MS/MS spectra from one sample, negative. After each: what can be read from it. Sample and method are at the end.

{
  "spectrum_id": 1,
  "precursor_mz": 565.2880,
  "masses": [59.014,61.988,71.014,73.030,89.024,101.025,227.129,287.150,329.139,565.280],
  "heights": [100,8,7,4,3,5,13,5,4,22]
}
Small ions: 71.014 C3H3O2-, 59.014 C2H3O2-. Tentative formulas, best first: C27H41N4O9- 0.33. Collision energy 27.5.

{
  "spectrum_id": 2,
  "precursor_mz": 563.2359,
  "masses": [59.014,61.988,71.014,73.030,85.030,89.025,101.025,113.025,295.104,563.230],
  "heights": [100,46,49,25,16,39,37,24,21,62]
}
Small ions: 113.025 C5H5O3-, 101.025 C4H5O3-, 89.025 C3H5O3-, 85.030 C4H5O2-, 73.030 C3H5O2-, 71.014 C3H3O2-, 59.014 C2H3O2-. Commonly read as 113.025 (hexuronic acid or hexose fragment), 89.025 (lactate), though other structures fit. Collision energy 27.5.

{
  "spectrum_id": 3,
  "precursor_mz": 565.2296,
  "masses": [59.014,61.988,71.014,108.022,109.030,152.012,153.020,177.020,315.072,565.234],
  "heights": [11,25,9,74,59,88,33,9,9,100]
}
Small ions: 109.030 C6H5O2-, 71.014 C3H3O2-, 59.014 C2H3O2-. Tentative formulas, best first: C28H37O12- 0.50. Collision energy 27.5.

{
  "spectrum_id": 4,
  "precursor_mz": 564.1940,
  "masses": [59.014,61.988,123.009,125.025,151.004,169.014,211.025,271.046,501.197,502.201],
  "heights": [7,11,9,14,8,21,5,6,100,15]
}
Small ions: 125.025 C6H5O3-, 59.014 C2H3O2-. Tentative formulas, best first: C23H34NO15- 0.44. Collision energy 27.5.

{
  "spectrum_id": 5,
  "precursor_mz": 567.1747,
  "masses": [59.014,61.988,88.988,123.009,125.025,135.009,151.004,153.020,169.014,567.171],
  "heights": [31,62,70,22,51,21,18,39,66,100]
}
Small ions: 125.025 C6H5O3-, 59.014 C2H3O2-. Collision energy 27.5.

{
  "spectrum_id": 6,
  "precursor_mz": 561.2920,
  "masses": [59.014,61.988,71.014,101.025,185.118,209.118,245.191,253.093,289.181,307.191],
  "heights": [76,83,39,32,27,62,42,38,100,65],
  "annotation": ["C2H3O2-","","C3H3O2-","C4H5O3-","C10H17O3-","C12H17O3-","C17H25O-","C9H17O8-","C18H25O3-","C18H27O4-"]
}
Ion formula probably C27H45O12-. Estimated probability 0.78. Collision energy 27.5.

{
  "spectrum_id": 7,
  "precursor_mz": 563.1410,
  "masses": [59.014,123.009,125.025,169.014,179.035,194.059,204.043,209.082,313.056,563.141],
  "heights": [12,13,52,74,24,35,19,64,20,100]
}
Tentative formulas, best first: C26H27O14- 0.86. The first would be C26H28O14 as [M-H]-. Assuming C26H27O14-: fragments: 313.056 C13H13O9-, 209.082 C11H13O4-, 179.035 C9H7O4-, 169.014 C7H5O5-, 125.025 C6H5O3-, 59.014 C2H3O2-. Collision energy 27.5.

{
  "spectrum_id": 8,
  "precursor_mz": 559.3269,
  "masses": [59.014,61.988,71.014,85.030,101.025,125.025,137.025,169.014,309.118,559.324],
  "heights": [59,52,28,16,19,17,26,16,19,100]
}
Small ions: 125.025 C6H5O3-, 101.025 C4H5O3-, 85.030 C4H5O2-, 71.014 C3H3O2-, 59.014 C2H3O2-. Tentative formulas, best first: C24H51N2O10S- 0.20. Collision energy 27.5.

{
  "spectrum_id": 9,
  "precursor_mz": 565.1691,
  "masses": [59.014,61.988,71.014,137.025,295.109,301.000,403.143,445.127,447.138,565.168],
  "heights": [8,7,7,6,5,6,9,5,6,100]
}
Small ions: 71.014 C3H3O2-, 59.014 C2H3O2-. Collision energy 27.5.

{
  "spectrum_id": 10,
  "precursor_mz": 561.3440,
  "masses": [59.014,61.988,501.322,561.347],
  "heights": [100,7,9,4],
  "annotation": ["C2H3O2-","","","precursor"]
}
Ion formula probably C33H45N4O4-. Estimated probability 0.54. Collision energy 27.5.

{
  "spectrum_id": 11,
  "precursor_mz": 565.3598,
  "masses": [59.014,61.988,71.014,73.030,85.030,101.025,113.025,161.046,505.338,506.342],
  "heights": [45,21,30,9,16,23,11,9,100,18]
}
Small ions: 161.046 C6H9O5-, 113.025 C5H5O3-, 101.025 C4H5O3-, 85.030 C4H5O2-, 73.030 C3H5O2-, 71.014 C3H3O2-, 59.014 C2H3O2-. Tentative formulas, best first: C28H53O11- 0.33. Collision energy 27.5.

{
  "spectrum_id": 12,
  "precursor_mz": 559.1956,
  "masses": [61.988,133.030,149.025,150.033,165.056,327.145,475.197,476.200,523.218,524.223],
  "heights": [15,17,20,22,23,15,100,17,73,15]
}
Not annotated. Collision energy 27.5.

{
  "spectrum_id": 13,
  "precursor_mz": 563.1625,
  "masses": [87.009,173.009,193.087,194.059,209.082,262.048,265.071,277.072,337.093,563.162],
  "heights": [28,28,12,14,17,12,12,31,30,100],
  "annotation": ["C3H3O3-","C6H5O6-","C11H13O3-","C10H10O4-•","C11H13O4-","C13H10O6-•","C13H13O6-","C14H13O6-","C16H17O8-","precursor"]
}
Ion formula probably C23H31O16-. Estimated probability 0.83. Collision energy 27.5.

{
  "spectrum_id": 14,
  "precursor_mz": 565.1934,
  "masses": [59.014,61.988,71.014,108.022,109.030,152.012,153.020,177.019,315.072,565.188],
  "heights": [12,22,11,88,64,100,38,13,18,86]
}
Small ions: 109.030 C6H5O2-, 71.014 C3H3O2-, 59.014 C2H3O2-. Tentative formulas, best first: C28H29N4O9- 0.20. Collision energy 27.5.

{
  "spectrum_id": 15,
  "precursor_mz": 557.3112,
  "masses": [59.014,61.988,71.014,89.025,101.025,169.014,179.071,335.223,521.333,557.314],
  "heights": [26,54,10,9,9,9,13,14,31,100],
  "annotation": ["C2H3O2-","","C3H3O2-","C3H5O3-","C4H5O3-","C7H5O5-","C10H11O3-","C20H31O4-","","precursor"]
}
Ion formula probably C32H45O8-. Estimated probability 0.57. Collision energy 27.5.

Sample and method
Species named by the depositors: Quercus aliena var. acutiserrata
MS platform: Q Exactive
Dataset: Reference metabolome of Quercus aliena var. acutiserrata, several tissues, redundant spectra removed
